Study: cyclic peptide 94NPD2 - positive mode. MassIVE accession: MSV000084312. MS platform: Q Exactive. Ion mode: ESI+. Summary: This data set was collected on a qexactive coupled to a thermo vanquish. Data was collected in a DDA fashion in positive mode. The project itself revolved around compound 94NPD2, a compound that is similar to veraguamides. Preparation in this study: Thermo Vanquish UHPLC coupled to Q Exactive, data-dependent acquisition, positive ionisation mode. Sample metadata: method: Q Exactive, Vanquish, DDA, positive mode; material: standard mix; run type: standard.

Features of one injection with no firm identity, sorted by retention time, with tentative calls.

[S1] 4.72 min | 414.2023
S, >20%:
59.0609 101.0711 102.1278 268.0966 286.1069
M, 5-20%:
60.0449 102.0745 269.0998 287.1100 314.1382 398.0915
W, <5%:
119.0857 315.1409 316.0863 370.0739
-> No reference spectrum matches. Ranked ion formulas (unconfirmed): C22H28N3O5+ (score 0.54, explains 79%). Top candidate: [M+H]+ of C22H27N3O5. Under C22H28N3O5+: fragments: 314.1382 C18H20NO4+, 286.1069 C16H16NO4+, 268.0966 C16H14NO3+, 119.0857 C9H11+, 102.1278 C6H16N+, 101.0711 C4H9N2O+, 60.0449 C2H6NO+, 59.0609 C2H7N2+.

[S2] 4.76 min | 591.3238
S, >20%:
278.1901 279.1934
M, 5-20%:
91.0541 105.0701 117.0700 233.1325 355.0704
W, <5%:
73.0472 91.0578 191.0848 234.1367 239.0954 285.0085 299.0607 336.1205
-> Tentative composition C38H43N2O4+.
Annotated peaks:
- 355.0704: C21H11N2O4+
- 278.1901: C20H24N+
- 233.1325: C18H17+
- 117.0700: C9H9+
- 105.0701: C8H9+
- 91.0541: C7H7+

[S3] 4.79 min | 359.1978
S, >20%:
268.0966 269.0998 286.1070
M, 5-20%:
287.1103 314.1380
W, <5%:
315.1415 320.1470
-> Tentative composition C20H27N2O4+. Some main peaks are unassigned, so the spectrum may be mixed.

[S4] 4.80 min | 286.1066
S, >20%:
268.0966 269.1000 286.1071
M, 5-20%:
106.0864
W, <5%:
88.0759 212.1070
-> Likely Coumarin 343, O=C(O)c1cc2cc3c4c(c2oc1=O)CCCN4CCC3 (C16H15NO4, [M+H]+).
Chance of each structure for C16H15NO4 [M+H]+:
- Coumarin 343, O=C(O)c1cc2cc3c4c(c2oc1=O)CCCN4CCC3 0.76
- not listed 0.24
Annotated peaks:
- 286.1071: C16H16NO4+ (precursor)
- 268.0966: C16H14NO3+

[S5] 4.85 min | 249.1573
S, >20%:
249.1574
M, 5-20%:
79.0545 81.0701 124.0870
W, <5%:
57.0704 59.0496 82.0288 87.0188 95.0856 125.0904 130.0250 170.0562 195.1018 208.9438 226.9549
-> Tentatively 1,8-diazacyclotetradecane-2,7-dione, O=C1CCCCC(=O)NCCCCCCN1 (C12H22N2O2, [M+Na]+). This ion alone may not settle the call.
Annotated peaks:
- 249.1574: C12H22N2NaO2+ (precursor)
- 95.0856: C7H11+
- 87.0188: C2H3N2O2+
- 82.0288: C4H4NO+
- 81.0701: C6H9+
- 79.0545: C6H7+
- 59.0496: C3H7O+
- 57.0704: C4H9+

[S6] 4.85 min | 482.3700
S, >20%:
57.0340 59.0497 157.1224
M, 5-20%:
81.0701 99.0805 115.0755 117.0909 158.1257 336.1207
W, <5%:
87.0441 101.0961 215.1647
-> C24H52NO8+; most likely C24H48O8 as [M+NH4]+. No structure assigned. Likely class: Organooxygen compounds.
Chance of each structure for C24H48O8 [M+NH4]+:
- C=CCOCC(C)OCC(C)OCC(C)OCC(C)OCC(C)OCC(C)OCC(C)O (in silico) 0.22
- not listed 0.78
Annotated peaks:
- 157.1224: C9H17O2+
- 117.0909: C6H13O2+
- 115.0755: C6H11O2+
- 99.0805: C6H11O+
- 81.0701: C6H9+
- 59.0497: C3H7O+
- 57.0340: C3H5O+

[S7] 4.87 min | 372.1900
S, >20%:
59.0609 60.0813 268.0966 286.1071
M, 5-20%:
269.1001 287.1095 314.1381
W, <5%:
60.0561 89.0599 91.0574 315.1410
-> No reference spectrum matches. No confident formula. Small ions: 60.0813 C3H10N+, 59.0609 C2H7N2+.

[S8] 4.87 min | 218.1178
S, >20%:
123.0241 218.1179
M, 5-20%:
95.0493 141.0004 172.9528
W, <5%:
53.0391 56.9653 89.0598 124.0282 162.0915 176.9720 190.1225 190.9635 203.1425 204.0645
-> Tentative composition C13H16NO2+.
Annotated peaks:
- 218.1179: C13H16NO2+ (precursor)
- 162.0915: C10H12NO+
- 95.0493: C6H7O+
